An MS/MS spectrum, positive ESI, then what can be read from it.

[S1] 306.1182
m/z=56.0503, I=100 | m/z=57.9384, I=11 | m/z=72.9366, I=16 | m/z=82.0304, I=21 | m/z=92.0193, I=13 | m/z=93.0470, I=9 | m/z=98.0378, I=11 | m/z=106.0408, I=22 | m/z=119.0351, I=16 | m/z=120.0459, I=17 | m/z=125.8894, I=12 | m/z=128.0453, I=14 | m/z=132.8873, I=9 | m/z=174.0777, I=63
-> Tentatively C#CCNc1ncnc2c1ncn2C1OC(CO)C(O)C1O (C13H15N5O4, [M+H]+). Estimated probability 0.69. Observed at 30 s.
Ranked candidates for C13H15N5O4 [M+H]+: C#CCNc1ncnc2c1ncn2C1OC(CO)C(O)C1O (0.69); none of these (0.31)
Annotated peaks: 174.0777 C8H8N5+; 128.0453 C4H6N3O2+; 119.0351 C5H3N4+; 56.0503 C3H6N+

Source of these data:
Source: Antarctic bacteria
Instrument: Agilent QTOF
Medium: ES
Data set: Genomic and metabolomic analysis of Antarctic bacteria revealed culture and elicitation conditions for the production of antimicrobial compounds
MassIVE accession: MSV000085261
